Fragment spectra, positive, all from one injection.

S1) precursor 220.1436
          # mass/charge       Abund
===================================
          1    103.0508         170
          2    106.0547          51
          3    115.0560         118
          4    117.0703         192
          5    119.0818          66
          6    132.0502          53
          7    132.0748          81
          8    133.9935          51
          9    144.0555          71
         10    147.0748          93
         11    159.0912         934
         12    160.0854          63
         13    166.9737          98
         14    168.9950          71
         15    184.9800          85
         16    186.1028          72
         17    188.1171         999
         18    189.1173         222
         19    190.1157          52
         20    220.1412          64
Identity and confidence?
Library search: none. Tentative formulas, best first: C12H18N3O+ 0.30. Mass differences fit CH4O to 188.1171. Small ions: 117.0703 C9H9+. RT = 209 s

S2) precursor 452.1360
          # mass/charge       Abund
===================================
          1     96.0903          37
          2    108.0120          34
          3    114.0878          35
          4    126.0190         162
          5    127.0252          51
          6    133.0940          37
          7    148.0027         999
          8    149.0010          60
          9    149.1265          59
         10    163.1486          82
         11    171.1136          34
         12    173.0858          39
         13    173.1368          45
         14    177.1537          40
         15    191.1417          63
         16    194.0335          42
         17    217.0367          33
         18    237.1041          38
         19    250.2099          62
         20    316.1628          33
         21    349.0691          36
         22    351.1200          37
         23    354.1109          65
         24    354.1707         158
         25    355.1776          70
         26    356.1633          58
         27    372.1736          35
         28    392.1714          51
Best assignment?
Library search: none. No confident formula. Small ions: 163.1486 C12H19+, 126.0190 C5H4NO3+. RT = 208 s

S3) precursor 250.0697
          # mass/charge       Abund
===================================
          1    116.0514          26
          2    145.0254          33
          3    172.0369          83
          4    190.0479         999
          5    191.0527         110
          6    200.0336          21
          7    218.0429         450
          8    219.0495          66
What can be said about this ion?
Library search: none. Tentative formulas, best first: C10H11F3NO3+ 0.16. Mass differences fit CH4O to 218.0429, C2H4O2 to 190.0479. RT = 150 s

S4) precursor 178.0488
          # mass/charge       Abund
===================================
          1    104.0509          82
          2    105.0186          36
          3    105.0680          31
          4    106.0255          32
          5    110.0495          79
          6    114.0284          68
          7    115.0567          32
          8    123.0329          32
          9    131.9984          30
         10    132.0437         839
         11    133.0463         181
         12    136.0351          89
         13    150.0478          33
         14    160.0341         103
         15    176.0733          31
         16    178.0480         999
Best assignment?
Ion formula probably C9H8NO3+. A better scan would help confirm this. RT = 78 s.
Assigned peaks: 132.0437 = C8H6NO+ loss of CH2O2; 178.0480 = precursor

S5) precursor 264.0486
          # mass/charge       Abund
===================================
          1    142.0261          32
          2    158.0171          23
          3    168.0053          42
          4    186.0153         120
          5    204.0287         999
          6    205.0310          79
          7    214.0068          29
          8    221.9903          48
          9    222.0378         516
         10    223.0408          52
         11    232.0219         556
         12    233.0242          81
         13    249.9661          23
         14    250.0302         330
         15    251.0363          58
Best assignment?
Ion formula probably C12H10NO6+. RT = 184 s.
Assigned peaks: 204.0287 = C10H6NO4+ loss of C2H4O2; 222.0378 = C10H8NO5+ loss of C2H2O; 232.0219 = C11H6NO5+ loss of CH4O

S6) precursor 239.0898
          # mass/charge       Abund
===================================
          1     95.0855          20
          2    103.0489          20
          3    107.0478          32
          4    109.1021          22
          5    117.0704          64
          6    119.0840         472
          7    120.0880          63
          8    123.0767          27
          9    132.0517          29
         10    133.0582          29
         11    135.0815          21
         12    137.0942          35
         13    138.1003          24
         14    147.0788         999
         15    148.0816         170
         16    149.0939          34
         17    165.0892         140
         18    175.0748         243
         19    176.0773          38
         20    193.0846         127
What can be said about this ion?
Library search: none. Tentative formulas, best first: C12H15O5+ 0.88. The first would be C12H14O5 as [M+H]+. Under C12H15O5+: assigned ions: 193.0846 C11H13O3+, 175.0748 C11H11O2+, 165.0892 C10H13O2+, 147.0788 C10H11O+, 119.0840 C9H11+, 117.0704 C9H9+. Mass differences fit CH2O2 to 193.0846, CH2O2 + H2O to 175.0748, C2H2O3 to 165.0892. RT = 163 s

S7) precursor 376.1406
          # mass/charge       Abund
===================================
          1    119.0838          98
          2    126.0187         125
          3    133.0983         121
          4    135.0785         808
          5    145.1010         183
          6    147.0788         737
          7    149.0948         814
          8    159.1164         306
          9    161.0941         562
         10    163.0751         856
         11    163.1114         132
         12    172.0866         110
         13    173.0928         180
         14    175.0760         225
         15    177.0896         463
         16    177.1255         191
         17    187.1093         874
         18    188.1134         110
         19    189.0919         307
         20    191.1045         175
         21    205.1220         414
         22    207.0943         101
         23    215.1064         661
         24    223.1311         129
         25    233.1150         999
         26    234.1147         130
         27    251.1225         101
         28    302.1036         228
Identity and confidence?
Likely formula C16H25NO7S ([M+H]+, ion C16H26NO7S+). RT = 132 s.
Assigned peaks: 119.0838 = C9H11+; 126.0187 = C5H4NO3+; 145.1010 = C11H13+; 147.0788 = C10H11O+; 149.0948 = C10H13O+; 159.1164 = C12H15+; 163.0751 = C10H11O2+; 163.1114 = C11H15O+; 175.0760 = C11H11O2+; 177.0896 = C11H13O2+ loss of C5H13NO5S; 177.1255 = C12H17O+ loss of C4H9NO6S; 189.0919 = C12H13O2+ loss of C4H13NO5S; 191.1045 = C12H15O2+ loss of C4H11NO5S; 205.1220 = C13H17O2+ loss of C3H9NO5S; 215.1064 = C14H15O2+ loss of C2H11NO5S; 223.1311 = C13H19O3+ loss of C3H7NO4S; 233.1150 = C14H17O3+ loss of C2H9NO4S; 234.1147 = C10H20NO3S+ loss of C6H6O4; 302.1036 = C13H20NO5S+ loss of C3H6O2

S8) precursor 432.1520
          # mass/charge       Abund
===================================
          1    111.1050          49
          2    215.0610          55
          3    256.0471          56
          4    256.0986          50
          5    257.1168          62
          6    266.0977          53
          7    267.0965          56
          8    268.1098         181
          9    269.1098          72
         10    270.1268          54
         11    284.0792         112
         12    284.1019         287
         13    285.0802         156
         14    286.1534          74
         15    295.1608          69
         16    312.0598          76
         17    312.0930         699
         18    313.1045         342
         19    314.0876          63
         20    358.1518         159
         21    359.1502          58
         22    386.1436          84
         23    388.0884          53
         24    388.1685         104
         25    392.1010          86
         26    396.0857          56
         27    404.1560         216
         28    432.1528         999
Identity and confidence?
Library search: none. No confident formula. Mass differences fit CO to 404.1560, C2H2O3 to 358.1518. RT = 199 s

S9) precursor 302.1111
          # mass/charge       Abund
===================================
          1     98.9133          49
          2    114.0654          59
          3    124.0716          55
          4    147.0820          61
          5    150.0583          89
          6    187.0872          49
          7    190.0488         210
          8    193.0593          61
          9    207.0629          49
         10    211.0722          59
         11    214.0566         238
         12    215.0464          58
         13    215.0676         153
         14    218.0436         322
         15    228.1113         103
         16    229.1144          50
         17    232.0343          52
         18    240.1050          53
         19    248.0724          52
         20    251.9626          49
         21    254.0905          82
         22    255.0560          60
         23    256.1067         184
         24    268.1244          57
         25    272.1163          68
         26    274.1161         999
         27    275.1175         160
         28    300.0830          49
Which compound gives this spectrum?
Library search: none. Tentative formulas, best first: C15H16N3O4+ 0.24. Mass differences fit CO to 274.1161, CH2O2 to 256.1067, C2H2O3 to 228.1113. RT = 165 s

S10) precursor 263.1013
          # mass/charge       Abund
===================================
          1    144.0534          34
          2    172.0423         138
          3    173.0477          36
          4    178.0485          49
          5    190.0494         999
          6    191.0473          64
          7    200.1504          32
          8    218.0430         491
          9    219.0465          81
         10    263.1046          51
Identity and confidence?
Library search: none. Tentative formulas, best first: C13H15N2O4+ 0.71. The first would be C13H14N2O4 as [M+H]+. Under C13H15N2O4+: assigned ions: 218.0430 C11H8NO4+, 190.0494 C10H8NO3+, 178.0485 C9H8NO3+. Mass differences fit C2H7N to 218.0430. RT = 49 s

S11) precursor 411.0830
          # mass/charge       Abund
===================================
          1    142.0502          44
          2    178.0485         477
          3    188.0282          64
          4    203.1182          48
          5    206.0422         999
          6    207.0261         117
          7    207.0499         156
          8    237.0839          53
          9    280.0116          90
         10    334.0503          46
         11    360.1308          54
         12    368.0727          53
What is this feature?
Ion formula probably C20H15N2O8+. Another ion of the same compound would help confirm this. RT = 51 s

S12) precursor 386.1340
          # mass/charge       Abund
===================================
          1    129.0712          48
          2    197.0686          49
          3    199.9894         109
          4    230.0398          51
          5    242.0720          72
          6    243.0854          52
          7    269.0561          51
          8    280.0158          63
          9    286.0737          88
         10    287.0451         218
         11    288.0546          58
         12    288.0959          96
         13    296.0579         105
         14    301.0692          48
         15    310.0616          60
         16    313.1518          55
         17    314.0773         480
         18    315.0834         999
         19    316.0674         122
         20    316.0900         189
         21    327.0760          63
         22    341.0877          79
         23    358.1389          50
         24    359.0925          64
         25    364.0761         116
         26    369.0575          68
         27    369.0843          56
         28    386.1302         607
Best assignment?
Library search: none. Tentative formulas, best first: C19H20N3O6+ 0.33. RT = 166 s

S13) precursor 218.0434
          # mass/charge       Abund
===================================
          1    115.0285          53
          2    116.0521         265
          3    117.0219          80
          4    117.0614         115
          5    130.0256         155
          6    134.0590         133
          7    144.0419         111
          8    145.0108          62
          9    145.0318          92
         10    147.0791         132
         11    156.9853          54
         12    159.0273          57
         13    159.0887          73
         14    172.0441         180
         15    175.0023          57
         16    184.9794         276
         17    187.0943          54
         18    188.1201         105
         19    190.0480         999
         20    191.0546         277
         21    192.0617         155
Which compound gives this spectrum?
Likely formula C11H7NO4 ([M+H]+, ion C11H8NO4+). Some main peaks are unassigned, so the spectrum may be mixed. RT = 159 s

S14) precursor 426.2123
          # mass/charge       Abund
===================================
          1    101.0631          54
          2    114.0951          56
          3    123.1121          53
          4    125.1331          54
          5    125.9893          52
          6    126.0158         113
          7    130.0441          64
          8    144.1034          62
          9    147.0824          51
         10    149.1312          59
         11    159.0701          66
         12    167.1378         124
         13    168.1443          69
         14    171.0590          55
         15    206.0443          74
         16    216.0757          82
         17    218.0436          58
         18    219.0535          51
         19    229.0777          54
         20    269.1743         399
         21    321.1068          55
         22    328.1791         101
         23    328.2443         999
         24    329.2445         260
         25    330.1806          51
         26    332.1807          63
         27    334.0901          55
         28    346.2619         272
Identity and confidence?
Composition C22H28N5O4+; not identified further. Another ion of the same compound would help confirm this. Some main peaks are unassigned, so the spectrum may be mixed. RT = 209 s

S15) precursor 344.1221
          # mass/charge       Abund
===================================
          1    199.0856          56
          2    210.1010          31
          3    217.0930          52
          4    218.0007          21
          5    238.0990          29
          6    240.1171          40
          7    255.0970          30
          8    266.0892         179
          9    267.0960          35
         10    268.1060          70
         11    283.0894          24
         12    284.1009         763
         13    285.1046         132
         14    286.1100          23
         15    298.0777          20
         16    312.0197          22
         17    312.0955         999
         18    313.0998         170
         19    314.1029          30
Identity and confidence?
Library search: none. No confident formula. Mass differences fit CH4O to 312.0955, C2H4O2 to 284.1009. RT = 158 s

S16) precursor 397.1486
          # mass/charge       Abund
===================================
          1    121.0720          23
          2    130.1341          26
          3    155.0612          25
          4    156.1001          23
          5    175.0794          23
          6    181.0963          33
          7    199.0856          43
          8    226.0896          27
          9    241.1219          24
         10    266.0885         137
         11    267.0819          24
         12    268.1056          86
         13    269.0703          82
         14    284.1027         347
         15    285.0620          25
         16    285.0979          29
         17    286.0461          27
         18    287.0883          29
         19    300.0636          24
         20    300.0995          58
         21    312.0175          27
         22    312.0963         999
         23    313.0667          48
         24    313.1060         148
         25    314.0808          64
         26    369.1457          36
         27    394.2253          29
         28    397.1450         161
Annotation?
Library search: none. Tentative formulas, best first: C20H21N4O5+ 0.12. RT = 168 s

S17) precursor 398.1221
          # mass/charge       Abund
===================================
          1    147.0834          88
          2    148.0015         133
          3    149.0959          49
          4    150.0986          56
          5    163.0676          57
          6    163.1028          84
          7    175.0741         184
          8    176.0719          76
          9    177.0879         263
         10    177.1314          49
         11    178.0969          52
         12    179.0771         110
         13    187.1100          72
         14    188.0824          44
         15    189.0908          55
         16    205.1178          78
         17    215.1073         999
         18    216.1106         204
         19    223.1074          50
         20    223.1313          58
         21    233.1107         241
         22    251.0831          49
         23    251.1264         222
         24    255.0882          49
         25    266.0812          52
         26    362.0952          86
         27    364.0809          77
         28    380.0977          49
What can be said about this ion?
Ion formula probably C16H25NNaO7S+. Another ion of the same compound would help confirm this. RT = 135 s.
Assigned peaks: 147.0834 = C7H15OS+; 149.0959 = C10H13O+; 176.0719 = C10H10NO2+; 177.0879 = C9H14NaO2+; 177.1314 = C9H21OS+; 189.0908 = C12H13O2+; 205.1178 = C11H18NaO2+ loss of C5H7NO5S; 266.0812 = C11H17NNaO3S+ loss of C5H8O4

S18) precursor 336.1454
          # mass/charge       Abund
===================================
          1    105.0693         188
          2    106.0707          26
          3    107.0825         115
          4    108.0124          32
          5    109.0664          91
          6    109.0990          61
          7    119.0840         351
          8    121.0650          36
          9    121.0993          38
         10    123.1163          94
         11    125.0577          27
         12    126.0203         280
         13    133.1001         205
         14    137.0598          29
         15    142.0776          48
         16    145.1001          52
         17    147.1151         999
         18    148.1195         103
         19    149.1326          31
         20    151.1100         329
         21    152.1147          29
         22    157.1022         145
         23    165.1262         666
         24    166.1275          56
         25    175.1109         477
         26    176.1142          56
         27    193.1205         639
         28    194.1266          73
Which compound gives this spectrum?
Ion formula probably C14H26NO6S+. RT = 202 s.
Assigned peaks: 105.0693 = C8H9+; 119.0840 = C9H11+; 123.1163 = C9H15+; 126.0203 = C2H8NO3S+; 133.1001 = C10H13+; 145.1001 = C11H13+ loss of C3H13NO6S; 147.1151 = C11H15+ loss of C3H11NO6S; 151.1100 = C10H15O+ loss of C4H11NO5S; 157.1022 = C12H13+ loss of C2H13NO6S; 165.1262 = C11H17O+ loss of C3H9NO5S; 175.1109 = C12H15O+ loss of C2H11NO5S; 193.1205 = C12H17O2+ loss of C2H9NO4S

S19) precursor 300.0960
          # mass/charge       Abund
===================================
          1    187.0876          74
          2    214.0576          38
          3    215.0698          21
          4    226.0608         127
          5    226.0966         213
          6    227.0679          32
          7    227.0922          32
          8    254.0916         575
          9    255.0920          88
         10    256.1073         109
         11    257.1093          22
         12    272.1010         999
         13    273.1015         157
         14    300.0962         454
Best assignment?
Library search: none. No confident formula. Mass differences fit CO to 272.1010, CO2 to 256.1073, CH2O2 to 254.0916, C2H2O3 to 226.0966. RT = 142 s

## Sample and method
Source given for the study: animalia
Mass spectrometer: maXis
Preparation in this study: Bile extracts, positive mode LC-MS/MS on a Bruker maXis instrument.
Material: bile
Method: positive mode LC-MS/MS, maXis
Project: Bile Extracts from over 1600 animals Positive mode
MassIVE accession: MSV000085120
